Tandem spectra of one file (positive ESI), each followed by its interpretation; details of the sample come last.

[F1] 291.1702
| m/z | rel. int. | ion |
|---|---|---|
| 126.091 | 100 | C7H12NO+ |
| 166.087 | 49 | C9H12NO2+ |
| 83.086 | 48 | C6H11+ |
| 291.166 | 27 |  |
| 55.055 | 20 | C4H7+ |
| 84.081 | 8 | C5H10N+ |
| 158.999 | 7 |  |
| 274.158 | 7 |  |
| 81.070 | 7 | C6H9+ |
| 232.045 | 6 |  |
| 273.185 | 6 |  |
| 227.180 | 6 |  |
| 95.085 | 6 | C7H11+ |
| 131.085 | 6 | C10H11+ |
| 175.112 | 6 | C12H15O+ |
| 120.081 | 5 | C8H10N+ |
| 135.081 | 5 | C9H11O+ |
| 135.117 | 5 |  |
Interpretation: Ion formula probably C16H23N2O3+. Elutes at 3.3 min.

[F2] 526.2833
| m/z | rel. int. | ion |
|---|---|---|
| 428.316 | 100 | C27H42NO3+ |
| 526.283 | 53 | precursor |
| 446.326 | 12 | C27H44NO4+ |
| 96.081 | 1 |  |
Interpretation: Ion formula probably C27H44NO7S+. Elutes at 3.3 min.

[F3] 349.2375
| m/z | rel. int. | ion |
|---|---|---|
| 331.226 | 100 | C21H31O3+ |
| 349.238 | 42 | precursor |
| 313.216 | 34 | C21H29O2+ |
| 105.070 | 28 | C8H9+ |
| 147.117 | 24 | C11H15+ |
| 133.101 | 19 | C10H13+ |
| 119.085 | 17 | C9H11+ |
| 95.086 | 16 | C7H11+ |
| 93.070 | 16 | C7H9+ |
| 131.085 | 15 | C10H11+ |
| 157.102 | 14 | C12H13+ |
| 331.191 | 13 |  |
| 277.197 | 13 |  |
| 107.085 | 13 | C8H11+ |
| 81.070 | 11 | C6H9+ |
| 253.194 | 11 |  |
| 251.180 | 11 | C19H23+ |
| 171.117 | 10 | C13H15+ |
Interpretation: Tentatively Alfadolone, CC12CC(=O)C3C(CCC4CC(O)CCC43C)C1CCC2C(=O)CO or a related isomer (C21H32O4, [M+H]+). Elutes at 3.3 min.
Possible structures for C21H32O4 [M+H]+ (probability): Alfadolone, CC12CC(=O)C3C(CCC4CC(O)CCC43C)C1CCC2C(=O)CO (0.44) | CC(=O)C1(O)CCC2C3CCC4CC(O)CCC4(C)C3C(=O)CC21C (0.20) | CC(=O)C1CCC2C3CCC4CC(O)C(O)CC4(C)C3C(=O)CC12C (0.07) | not listed (0.29)

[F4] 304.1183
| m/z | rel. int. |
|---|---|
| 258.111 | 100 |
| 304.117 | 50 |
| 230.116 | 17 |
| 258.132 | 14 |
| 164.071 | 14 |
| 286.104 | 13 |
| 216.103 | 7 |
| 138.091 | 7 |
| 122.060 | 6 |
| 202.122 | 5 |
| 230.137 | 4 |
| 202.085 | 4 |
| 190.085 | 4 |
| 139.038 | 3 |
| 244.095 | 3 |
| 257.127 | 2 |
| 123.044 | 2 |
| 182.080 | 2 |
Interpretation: Ion C16H18NO5+, likely [M+H]+ of C16H17NO5; structure open. Elutes at 3.4 min.

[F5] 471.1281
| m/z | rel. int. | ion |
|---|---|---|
| 123.044 | 100 | C7H7O2+ |
| 151.039 | 69 | C8H7O3+ |
| 273.076 | 37 | C15H13O5+ |
| 139.039 | 13 | C7H7O3+ |
| 147.044 | 10 | C9H7O2+ |
| 165.055 | 9 | C9H9O3+ |
| 169.050 | 8 | C8H9O4+ |
| 189.055 | 8 | C11H9O3+ |
| 127.039 | 6 | C6H7O3+ |
| 313.068 | 4 |  |
| 163.076 | 3 |  |
| 161.060 | 3 |  |
| 145.101 | 3 |  |
| 292.254 | 2 |  |
| 83.049 | 2 |  |
| 287.092 | 2 |  |
| 243.049 | 2 |  |
| 131.086 | 2 |  |
Interpretation: Ion formula probably C24H23O10+. Elutes at 3.4 min.

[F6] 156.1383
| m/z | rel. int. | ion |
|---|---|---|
| 72.081 | 100 | C4H10N+ |
| 110.071 | 35 |  |
| 57.070 | 17 | C4H9+ |
| 72.938 | 4 |  |
| 114.965 | 4 |  |
| 115.964 | 3 |  |
| 86.097 | 3 |  |
| 113.964 | 2 |  |
| 90.948 | 2 |  |
| 55.055 | 2 |  |
| 73.938 | 2 |  |
| 83.060 | 2 |  |
| 132.977 | 2 |  |
| 152.072 | 1 |  |
| 53.954 | 1 |  |
Interpretation: Ion C9H18NO+, likely [M+H]+ of C9H17NO; structure open. Elutes at 3.4 min.
Possible structures (probability): Imagabalin, CCCC(C)CC(N)CC(=O)O as [M+H-H2O]+ (0.05) | 3-methyl-N-(2-methylprop-2-enyl)butanamide, C=C(C)CNC(=O)CC(C)C as [M+H]+ (0.03) | 1-pyrrolidin-1-ylpentan-1-one, CCCCC(=O)N1CCCC1 as [M+H]+ (0.03) | not listed (0.89)

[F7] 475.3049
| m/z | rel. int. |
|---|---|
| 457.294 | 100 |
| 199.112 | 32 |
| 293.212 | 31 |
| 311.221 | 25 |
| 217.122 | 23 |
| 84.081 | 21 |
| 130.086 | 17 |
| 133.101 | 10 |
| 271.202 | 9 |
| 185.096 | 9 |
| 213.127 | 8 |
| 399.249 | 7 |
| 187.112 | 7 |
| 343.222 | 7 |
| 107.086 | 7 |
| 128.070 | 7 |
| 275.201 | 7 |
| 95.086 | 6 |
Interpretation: Neutral losses: H2O to 457.294. By mass alone: 133.101 C10H13+, 130.086 C6H12NO2+, 128.070 C6H10NO2+, 107.086 C8H11+, 95.086 C7H11+, 84.081 C5H10N+. Commonly read as 84.081 (lysine or pipecolate immonium), though other structures fit. Elutes at 3.5 min.

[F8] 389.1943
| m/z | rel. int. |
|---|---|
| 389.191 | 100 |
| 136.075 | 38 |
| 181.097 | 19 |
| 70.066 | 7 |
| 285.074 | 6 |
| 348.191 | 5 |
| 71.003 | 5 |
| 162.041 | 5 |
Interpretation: By mass alone: 162.041 C6H4N5O+, 136.075 C8H10NO+, 70.066 C4H8N+. Commonly read as 136.075 (tyrosine immonium), 70.066 (proline immonium), though other structures fit. Elutes at 3.5 min.

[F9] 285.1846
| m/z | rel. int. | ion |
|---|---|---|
| 285.185 | 100 | precursor |
| 267.175 | 38 |  |
| 267.210 | 27 |  |
| 131.086 | 22 | C10H11+ |
| 239.179 | 22 | C18H23+ |
| 211.148 | 22 | C16H19+ |
| 169.101 | 21 | C13H13+ |
| 95.086 | 20 | C7H11+ |
| 81.070 | 20 | C6H9+ |
| 109.101 | 20 | C8H13+ |
| 159.117 | 19 | C12H15+ |
| 183.116 | 19 | C14H15+ |
| 197.133 | 19 | C15H17+ |
| 171.117 | 19 | C13H15+ |
| 173.132 | 18 | C13H17+ |
| 143.085 | 18 | C11H11+ |
| 257.189 | 18 |  |
| 241.194 | 18 |  |
Interpretation: The ion is C19H25O2+. Elutes at 3.5 min.

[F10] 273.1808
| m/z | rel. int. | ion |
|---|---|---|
| 237.159 | 100 | C13H21N2O2+ |
| 168.138 | 49 | C10H18NO+ |
| 255.170 | 35 | C13H23N2O3+ |
| 147.044 | 29 | C9H7O2+ |
| 123.044 | 20 | C7H7O2+ |
| 189.054 | 18 |  |
| 273.184 | 17 | precursor |
| 111.008 | 17 | C5H3O3+ |
| 194.154 | 16 | C12H20NO+ |
| 163.076 | 14 | C10H11O2+ |
| 255.211 | 9 |  |
| 186.148 | 9 | C10H20NO2+ |
| 255.145 | 9 |  |
| 264.151 | 8 |  |
| 250.153 | 7 |  |
| 241.147 | 6 |  |
| 159.116 | 6 | C12H15+ |
| 227.145 | 6 |  |
Interpretation: The ion is C13H25N2O4+. This scan alone may not settle the call. Elutes at 3.5 min.

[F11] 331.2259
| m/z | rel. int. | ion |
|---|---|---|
| 331.226 | 100 | precursor |
| 267.174 | 64 | C19H23O+ |
| 285.184 | 39 | C19H25O2+ |
| 239.179 | 38 | C18H23+ |
| 313.179 | 35 |  |
| 313.215 | 29 | C21H29O2+ |
| 145.101 | 23 | C11H13+ |
| 147.116 | 23 | C11H15+ |
| 257.189 | 22 | C18H25O+ |
| 197.132 | 21 | C15H17+ |
| 295.205 | 21 | C21H27O+ |
| 157.101 | 20 | C12H13+ |
| 95.086 | 19 | C7H11+ |
| 107.086 | 18 | C8H11+ |
| 171.117 | 18 | C13H15+ |
| 131.085 | 18 | C10H11+ |
| 93.070 | 17 | C7H9+ |
| 105.070 | 16 | C8H9+ |
Interpretation: Ion formula probably C21H31O3+. This scan alone may not settle the call. Elutes at 3.5 min.
Possible structures (probability): CC(=O)C12OC1CC1C3CCC4=CC(O)CCC4(C)C3CCC12C as [M+H]+ (0.06) | CC12CCC(O)CC1=CCC1C2CCC2(C)C1CCC21OCC1=O as [M+H]+ (0.03) | CC12CCC(O)CC1CCC1C2C(O)CC2(C)C1CCC2(O)C(=O)CO as [M+H-2H2O]+ (0.03) | not listed (0.88)

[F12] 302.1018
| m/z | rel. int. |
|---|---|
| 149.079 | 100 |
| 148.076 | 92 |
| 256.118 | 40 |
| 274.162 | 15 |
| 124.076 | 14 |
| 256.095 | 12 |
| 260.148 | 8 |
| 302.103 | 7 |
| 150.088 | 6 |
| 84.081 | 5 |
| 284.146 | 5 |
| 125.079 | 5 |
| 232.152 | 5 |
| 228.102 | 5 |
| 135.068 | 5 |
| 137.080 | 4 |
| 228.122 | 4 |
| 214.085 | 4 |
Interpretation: Ion formula probably C16H16NO5+. This scan alone may not settle the call. Some main peaks are unassigned, so the spectrum may be mixed. Elutes at 3.5 min.

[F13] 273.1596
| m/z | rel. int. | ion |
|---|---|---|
| 148.076 | 100 | C9H10NO+ |
| 255.211 | 22 |  |
| 147.116 | 15 | C11H15+ |
| 161.132 | 9 | C12H17+ |
| 145.101 | 8 | C11H13+ |
| 273.158 | 8 | precursor |
| 95.085 | 7 | C7H11+ |
| 107.085 | 7 | C8H11+ |
| 159.117 | 6 | C12H15+ |
| 237.159 | 5 |  |
| 81.070 | 5 | C6H9+ |
| 109.101 | 5 | C8H13+ |
| 173.132 | 5 | C13H17+ |
| 147.044 | 5 | C9H7O2+ |
| 255.252 | 5 |  |
| 119.086 | 5 | C9H11+ |
| 168.138 | 4 | C10H18NO+ |
| 123.044 | 4 | C7H7O2+ |
Interpretation: Ion formula probably C16H21N2O2+. This scan alone may not settle the call. Elutes at 3.6 min.

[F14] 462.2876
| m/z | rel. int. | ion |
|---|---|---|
| 150.058 | 100 | C5H12NO2S+ |
| 133.032 | 58 | C5H9O2S+ |
| 104.053 | 54 | C4H10NS+ |
| 444.309 | 18 |  |
| 121.065 | 14 | C8H9O+ |
| 56.050 | 12 | C3H6N+ |
| 86.097 | 8 | C5H12N+ |
| 120.080 | 8 | C8H10N+ |
| 325.072 | 8 |  |
| 97.101 | 8 | C7H13+ |
| 102.055 | 7 | C4H8NO2+ |
| 272.167 | 7 | C14H26NO2S+ |
| 400.321 | 6 |  |
| 123.044 | 6 | C7H7O2+ |
| 125.096 | 6 | C8H13O+ |
| 61.011 | 6 | C2H5S+ |
| 138.091 | 6 | C8H12NO+ |
| 99.080 | 5 | C6H11O+ |
Interpretation: Ion formula probably C23H44NO6S+. Elutes at 3.6 min.

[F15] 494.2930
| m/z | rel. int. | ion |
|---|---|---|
| 396.326 | 100 | C27H42NO+ |
| 494.293 | 65 | precursor |
| 414.334 | 39 |  |
| 184.073 | 11 | C9H12O4+• |
| 378.312 | 8 |  |
| 414.782 | 7 |  |
| 86.096 | 6 | C5H12N+ |
| 112.121 | 6 |  |
| 112.074 | 5 |  |
| 70.967 | 4 |  |
| 53.945 | 4 |  |
Interpretation: Ion C27H44NO5S+, likely [M+H]+ of C27H43NO5S; structure open. Elutes at 3.6 min.
Possible structures for C27H43NO5S [M+H]+ (probability): CC1CCC2(NC1)OC1CC3C4CC=C5CC(OS(=O)(=O)O)CCC5(C)C4CCC3(C)C1C2C (in silico) (0.14) | not listed (0.86)

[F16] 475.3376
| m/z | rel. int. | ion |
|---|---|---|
| 293.211 | 100 |  |
| 311.221 | 83 | C18H31O4+ |
| 84.081 | 75 | C5H10N+ |
| 271.201 | 69 | C14H27N2O3+ |
| 130.086 | 67 | C6H12NO2+ |
| 189.124 | 41 | C8H17N2O3+ |
| 457.292 | 37 |  |
| 343.223 | 33 | C17H31N2O5+ |
| 128.070 | 28 | C6H10NO2+ |
| 475.343 | 23 | precursor |
| 147.113 | 19 | C6H15N2O2+ |
| 139.111 | 19 | C9H15O+ |
| 96.081 | 18 | C6H10N+ |
| 217.123 | 16 | C14H17O2+ |
| 173.117 | 16 | C9H17O3+ |
| 199.112 | 15 | C14H15O+ |
| 275.200 | 14 |  |
| 146.096 | 13 | C10H12N+ |
Interpretation: Ion formula probably C24H47N2O7+. Elutes at 3.6 min.

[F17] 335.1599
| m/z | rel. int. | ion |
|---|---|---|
| 257.129 | 100 | C15H17N2O2+ |
| 303.133 | 43 |  |
| 285.123 | 32 | C16H17N2O3+ |
| 271.206 | 28 |  |
| 210.112 | 22 | C11H16NO3+ |
| 253.195 | 20 |  |
| 299.200 | 15 |  |
| 229.133 | 11 | C14H17N2O+ |
| 157.102 | 9 | C12H13+ |
| 192.101 | 9 | C11H14NO2+ |
| 197.132 | 9 | C15H17+ |
| 131.085 | 8 | C10H11+ |
| 217.134 | 8 | C13H17N2O+ |
| 147.117 | 8 | C11H15+ |
| 126.091 | 8 | C7H12NO+ |
| 95.085 | 8 | C7H11+ |
| 109.101 | 7 | C8H13+ |
| 81.070 | 7 | C6H9+ |
Interpretation: Ion C17H23N2O5+, likely [M+H]+ of C17H22N2O5; structure open. Elutes at 3.6 min.

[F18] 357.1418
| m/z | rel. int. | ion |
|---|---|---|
| 325.116 | 100 | C16H18N2NaO4+ |
| 281.126 | 38 | C15H18N2NaO2+ |
| 357.142 | 30 | precursor |
| 199.839 | 3 |  |
| 153.979 | 3 |  |
| 103.916 | 3 |  |
| 60.044 | 3 |  |
Interpretation: Ion C17H22N2NaO5+, likely [M+Na]+ of C17H22N2O5; structure open. This scan alone may not settle the call. Elutes at 3.6 min.

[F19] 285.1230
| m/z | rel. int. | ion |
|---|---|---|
| 285.123 | 100 | precursor |
| 267.174 | 50 |  |
| 211.148 | 43 |  |
| 257.128 | 43 | C15H17N2O2+ |
| 239.179 | 41 |  |
| 243.113 | 40 | C14H15N2O2+ |
| 257.189 | 29 |  |
| 183.117 | 24 | C14H15+ |
| 81.070 | 23 | C6H9+ |
| 169.101 | 23 | C13H13+ |
| 155.085 | 22 | C12H11+ |
| 131.085 | 21 | C10H11+ |
| 143.085 | 20 | C11H11+ |
| 157.101 | 20 | C12H13+ |
| 213.164 | 19 |  |
| 159.117 | 18 | C12H15+ |
| 197.131 | 16 |  |
| 255.174 | 16 |  |
Interpretation: The ion is C16H17N2O3+. This scan alone may not settle the call. Elutes at 3.6 min.

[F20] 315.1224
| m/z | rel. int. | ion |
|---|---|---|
| 133.065 | 100 | C9H9O+ |
| 297.112 | 18 | C18H17O4+ |
| 107.049 | 14 | C7H7O+ |
| 123.044 | 13 | C7H7O2+ |
| 279.101 | 12 | C18H15O3+ |
| 165.055 | 9 | C9H9O3+ |
| 149.060 | 6 | C9H9O2+ |
| 145.065 | 6 | C10H9O+ |
| 315.122 | 5 | precursor |
| 105.070 | 5 | C8H9+ |
| 261.091 | 3 |  |
| 287.200 | 3 |  |
| 121.065 | 3 |  |
| 161.060 | 2 |  |
| 297.221 | 2 |  |
| 251.107 | 2 |  |
| 203.070 | 2 |  |
| 264.078 | 2 |  |
Interpretation: Tentatively 6-Hydroxyenterolactone, O=C1OCC(Cc2cccc(O)c2)C1Cc1cc(O)ccc1O or a related isomer (C18H18O5, [M+H]+). Elutes at 3.6 min.
Possible structures for C18H18O5 [M+H]+ (probability): 5-Hydroxyenterolactone, O=C1OCC(Cc2cccc(O)c2)C1Cc1cc(O)cc(O)c1 (0.26) | 4'-Hydroxyenterolactone, O=C1OCC(Cc2ccc(O)c(O)c2)C1Cc1cccc(O)c1 (0.10) | 4-Hydroxyenterolactone, O=C1OCC(Cc2cccc(O)c2)C1Cc1ccc(O)c(O)c1 (0.08) | 6'-Hydroxyenterolactone, O=C1OCC(Cc2cc(O)ccc2O)C1Cc1cccc(O)c1 (0.04) | 6-Hydroxyenterolactone, O=C1OCC(Cc2cccc(O)c2)C1Cc1cc(O)ccc1O (0.04) | not listed (0.48)

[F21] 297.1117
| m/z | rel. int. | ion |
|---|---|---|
| 133.065 | 100 | C9H9O+ |
| 297.116 | 20 |  |
| 279.210 | 13 |  |
| 279.102 | 12 | C18H15O3+ |
| 165.055 | 11 | C9H9O3+ |
| 85.065 | 9 | C5H9O+ |
| 223.148 | 9 |  |
| 157.101 | 7 | C12H13+ |
| 81.070 | 7 | C6H9+ |
| 105.070 | 7 | C8H9+ |
| 149.059 | 7 | C9H9O2+ |
| 197.131 | 7 | C15H17+ |
| 251.179 | 7 |  |
| 159.116 | 7 |  |
| 215.142 | 6 |  |
| 185.132 | 6 |  |
| 269.189 | 6 |  |
| 253.194 | 6 |  |
Interpretation: The ion is C18H17O4+. This scan alone may not settle the call. Elutes at 3.7 min.
Possible structures for C18H16O4 [M+H]+ (probability): O=C1CCc2ccc(O)c(c2)Oc2ccc(cc2)C=CCO1 (0.10) | O=C1CCc2ccc(O)c(c2)Oc2cccc(c2)C=CCO1 (0.03) | not listed (0.87)

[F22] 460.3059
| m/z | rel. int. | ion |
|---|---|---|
| 460.304 | 100 | precursor |
| 442.299 | 14 |  |
| 432.310 | 13 | C26H42NO4+ |
| 187.111 | 10 | C13H15O+ |
| 188.115 | 9 |  |
| 416.317 | 8 |  |
| 428.314 | 5 |  |
| 424.290 | 5 |  |
| 201.127 | 5 | C14H17O+ |
| 412.293 | 4 |  |
| 199.112 | 4 | C14H15O+ |
| 190.130 | 4 |  |
| 269.190 | 4 | C19H25O+ |
| 95.085 | 4 | C7H11+ |
| 220.141 | 4 |  |
| 189.128 | 4 | C13H17O+ |
| 202.131 | 3 |  |
| 84.044 | 3 | C4H6NO+ |
Interpretation: Ion formula probably C27H42NO5+. Elutes at 3.7 min.
Possible structures for C27H41NO5 [M+H]+ (probability): CCCCN=CC12CCC(O)CC1(O)CCC1C2CCC2(C)C(C3C=CC(=O)O3)CCC12O (0.23) | CCC(C)N=CC12CCC(O)CC1(O)CCC1C2CCC2(C)C(C3=CC(=O)OC3)CCC12O (0.11) | not listed (0.66)

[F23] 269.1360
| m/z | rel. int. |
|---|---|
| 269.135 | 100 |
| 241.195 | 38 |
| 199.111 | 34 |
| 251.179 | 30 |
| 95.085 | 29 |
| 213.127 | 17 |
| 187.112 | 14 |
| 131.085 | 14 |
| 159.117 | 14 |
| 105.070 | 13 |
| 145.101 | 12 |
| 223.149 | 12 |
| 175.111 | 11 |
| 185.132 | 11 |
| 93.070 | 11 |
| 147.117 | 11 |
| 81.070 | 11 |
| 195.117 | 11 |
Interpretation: Ion formula probably C12H22NaO5+. Another ion of the same compound would help confirm this. Elutes at 3.7 min.

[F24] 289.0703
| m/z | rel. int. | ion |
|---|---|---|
| 163.039 | 100 | C9H7O3+ |
| 289.070 | 98 | precursor |
| 153.018 | 85 | C7H5O4+ |
| 229.133 | 12 |  |
| 145.028 | 11 | C9H5O2+ |
| 179.034 | 8 | C9H7O4+ |
| 171.028 | 8 | C7H7O5+ |
| 135.044 | 8 | C8H7O2+ |
| 123.044 | 5 | C7H7O2+ |
| 161.060 | 4 | C10H9O2+ |
| 271.205 | 4 |  |
| 187.039 | 4 |  |
| 139.039 | 4 |  |
| 271.060 | 3 |  |
| 253.194 | 3 |  |
| 111.044 | 3 |  |
| 81.070 | 2 |  |
| 111.008 | 2 |  |
Interpretation: [M+H]+ of C15H12O6; probably Eriodictyol, O=C1CC(c2ccc(O)c(O)c2)Oc2cc(O)cc(O)c21 or a near isomer. Elutes at 3.8 min.
Possible structures for C15H12O6 [M+H]+ (probability): Eriodictyol, O=C1CC(c2ccc(O)c(O)c2)Oc2cc(O)cc(O)c21 (0.47) | 2',3,4,4',6'-pentahydroxychalcone, O=C(C=Cc1ccc(O)c(O)c1)c1c(O)cc(O)cc1O (0.22) | not listed (0.31)

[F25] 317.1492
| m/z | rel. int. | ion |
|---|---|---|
| 229.134 | 100 | C14H17N2O+ |
| 289.154 | 57 | C16H21N2O3+ |
| 257.128 | 51 | C15H17N2O2+ |
| 271.144 | 43 | C16H19N2O2+ |
| 299.236 | 43 |  |
| 299.139 | 35 | C17H19N2O3+ |
| 281.226 | 34 |  |
| 191.170 | 34 |  |
| 260.140 | 30 | C16H20O3+• |
| 302.822 | 22 |  |
| 85.028 | 19 | C4H5O2+ |
| 107.086 | 18 | C8H11+ |
| 81.070 | 18 | C6H9+ |
| 163.139 | 17 |  |
| 93.070 | 16 | C7H9+ |
| 303.156 | 16 |  |
| 95.085 | 15 | C7H11+ |
| 98.975 | 14 |  |
Interpretation: Ion C17H21N2O4+, likely [M+H]+ of C17H20N2O4; structure open. Elutes at 3.8 min.

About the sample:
Source given for the study: environmental samples
Instrument: Q Exactive
Study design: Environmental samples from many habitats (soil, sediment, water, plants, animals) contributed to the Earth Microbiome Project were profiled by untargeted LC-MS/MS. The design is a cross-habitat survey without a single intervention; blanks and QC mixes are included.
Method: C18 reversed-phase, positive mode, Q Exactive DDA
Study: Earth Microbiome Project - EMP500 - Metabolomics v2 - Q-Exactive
